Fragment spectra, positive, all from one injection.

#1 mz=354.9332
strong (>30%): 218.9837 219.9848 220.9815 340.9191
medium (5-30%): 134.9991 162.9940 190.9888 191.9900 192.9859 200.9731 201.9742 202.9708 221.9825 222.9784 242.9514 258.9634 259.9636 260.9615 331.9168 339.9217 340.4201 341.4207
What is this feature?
Reads as inorganic or metal-containing ion. Observed at 0.5 min.

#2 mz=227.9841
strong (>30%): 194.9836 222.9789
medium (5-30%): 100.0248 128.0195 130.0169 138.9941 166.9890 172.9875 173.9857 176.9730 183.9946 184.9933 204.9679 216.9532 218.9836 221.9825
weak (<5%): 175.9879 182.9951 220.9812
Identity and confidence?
Reads as inorganic or metal-containing ion. Observed at 0.5 min.

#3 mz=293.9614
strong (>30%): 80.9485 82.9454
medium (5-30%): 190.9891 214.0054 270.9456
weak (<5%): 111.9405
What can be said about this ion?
Reads as inorganic or metal-containing ion. Observed at 0.6 min.

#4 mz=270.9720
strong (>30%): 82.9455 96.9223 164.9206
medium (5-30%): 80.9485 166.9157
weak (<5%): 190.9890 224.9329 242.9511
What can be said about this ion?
Reads as inorganic or metal-containing ion. Observed at 0.6 min.

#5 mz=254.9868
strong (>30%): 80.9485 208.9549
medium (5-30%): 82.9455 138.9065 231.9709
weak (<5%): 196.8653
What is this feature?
Reads as inorganic or metal-containing ion. Observed at 0.6 min.

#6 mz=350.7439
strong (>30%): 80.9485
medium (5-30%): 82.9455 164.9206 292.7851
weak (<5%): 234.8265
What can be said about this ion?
Reads as inorganic or metal-containing ion. Observed at 0.6 min.

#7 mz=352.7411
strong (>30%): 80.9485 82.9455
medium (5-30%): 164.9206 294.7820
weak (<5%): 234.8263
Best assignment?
Reads as inorganic or metal-containing ion. Observed at 0.6 min.

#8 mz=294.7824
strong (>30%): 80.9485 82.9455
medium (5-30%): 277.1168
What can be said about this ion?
Reads as inorganic or metal-containing ion. Observed at 0.6 min.

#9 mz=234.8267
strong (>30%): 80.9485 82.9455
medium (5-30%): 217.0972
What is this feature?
Reads as inorganic or metal-containing ion. A better scan would help confirm this. Observed at 0.7 min.

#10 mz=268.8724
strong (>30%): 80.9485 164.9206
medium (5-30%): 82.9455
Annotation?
Reads as inorganic or metal-containing ion. Observed at 0.7 min.

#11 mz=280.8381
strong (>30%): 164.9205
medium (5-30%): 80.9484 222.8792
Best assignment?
Reads as inorganic or metal-containing ion. Observed at 0.7 min.

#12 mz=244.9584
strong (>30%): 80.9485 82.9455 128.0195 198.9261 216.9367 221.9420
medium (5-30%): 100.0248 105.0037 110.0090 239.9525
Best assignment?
Reads as inorganic or metal-containing ion. Observed at 0.7 min.

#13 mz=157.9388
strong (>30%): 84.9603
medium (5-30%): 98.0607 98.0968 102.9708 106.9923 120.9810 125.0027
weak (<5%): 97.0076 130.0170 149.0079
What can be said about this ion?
Reads as inorganic or metal-containing ion. Observed at 0.7 min.

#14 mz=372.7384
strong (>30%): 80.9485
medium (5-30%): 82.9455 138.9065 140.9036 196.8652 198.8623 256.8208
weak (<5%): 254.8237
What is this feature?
Reads as inorganic or metal-containing ion. Observed at 0.7 min.

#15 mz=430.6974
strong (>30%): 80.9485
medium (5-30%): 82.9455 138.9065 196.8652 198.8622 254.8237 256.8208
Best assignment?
Reads as inorganic or metal-containing ion. Observed at 0.7 min.

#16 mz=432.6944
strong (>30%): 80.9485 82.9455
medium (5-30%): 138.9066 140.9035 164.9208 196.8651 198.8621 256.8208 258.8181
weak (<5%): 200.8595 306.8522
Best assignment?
Reads as inorganic or metal-containing ion. Observed at 0.7 min.

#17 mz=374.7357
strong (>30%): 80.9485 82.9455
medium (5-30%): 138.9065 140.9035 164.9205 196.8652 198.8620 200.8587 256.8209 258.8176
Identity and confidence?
Reads as inorganic or metal-containing ion. Observed at 0.7 min.

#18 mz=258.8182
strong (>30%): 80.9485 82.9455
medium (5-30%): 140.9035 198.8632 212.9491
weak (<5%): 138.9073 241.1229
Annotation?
Reads as inorganic or metal-containing ion. Observed at 0.8 min.

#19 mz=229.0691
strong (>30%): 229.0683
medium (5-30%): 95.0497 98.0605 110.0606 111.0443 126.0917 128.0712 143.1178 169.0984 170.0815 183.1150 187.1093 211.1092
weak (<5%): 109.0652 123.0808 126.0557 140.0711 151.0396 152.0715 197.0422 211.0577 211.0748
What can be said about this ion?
Fragments with one fitting formula: 152.0715 C8H10NO2+, 126.0557 C6H8NO2+, 123.0808 C8H11O+, 111.0443 C6H7O2+, 110.0606 C6H8NO+, 109.0652 C7H9O+, 98.0605 C5H8NO+. No formula scored well. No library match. Observed at 0.8 min.

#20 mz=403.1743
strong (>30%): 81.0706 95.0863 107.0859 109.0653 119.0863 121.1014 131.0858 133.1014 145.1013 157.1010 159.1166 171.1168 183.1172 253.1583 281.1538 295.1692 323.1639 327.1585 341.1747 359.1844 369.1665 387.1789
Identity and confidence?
Reads as metal adduct ion. Observed at 7.2 min.

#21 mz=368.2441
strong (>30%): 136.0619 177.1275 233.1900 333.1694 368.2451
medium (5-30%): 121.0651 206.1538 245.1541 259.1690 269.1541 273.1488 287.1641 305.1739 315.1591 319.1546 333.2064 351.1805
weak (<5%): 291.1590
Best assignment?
Fragments with one fitting formula: 136.0619 C5H6N5+, 121.0651 C8H9O+. Commonly read as 136.0619 (protonated adenine), though other structures fit. Tentative formulas, best first: C21H30N5O+ (score 0.28, explains 52%). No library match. Observed at 7.7 min.

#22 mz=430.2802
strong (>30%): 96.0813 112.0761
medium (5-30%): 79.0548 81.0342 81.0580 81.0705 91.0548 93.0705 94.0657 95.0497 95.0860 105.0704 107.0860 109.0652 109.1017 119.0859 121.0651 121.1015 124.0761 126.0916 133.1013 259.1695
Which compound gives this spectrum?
Best ion formula, uncertain: C22H40NO7+. The call may need more than this one scan. Observed at 8.2 min.
Peak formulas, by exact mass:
  79.0548 = C6H7+
  81.0342 = C5H5O+
  81.0705 = C6H9+
  91.0548 = C7H7+
  93.0705 = C7H9+
  95.0497 = C6H7O+
  95.0860 = C7H11+
  105.0704 = C8H9+
  107.0860 = C8H11+
  109.0652 = C7H9O+
  109.1017 = C8H13+
  119.0859 = C9H11+
  121.0651 = C8H9O+
  121.1015 = C9H13+

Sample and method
Source given for the study: environmental samples
Acquired on: Q Exactive
Preparation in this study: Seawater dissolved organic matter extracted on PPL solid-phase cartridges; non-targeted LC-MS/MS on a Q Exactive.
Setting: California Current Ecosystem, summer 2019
Extract: PPL solid-phase extraction
Material: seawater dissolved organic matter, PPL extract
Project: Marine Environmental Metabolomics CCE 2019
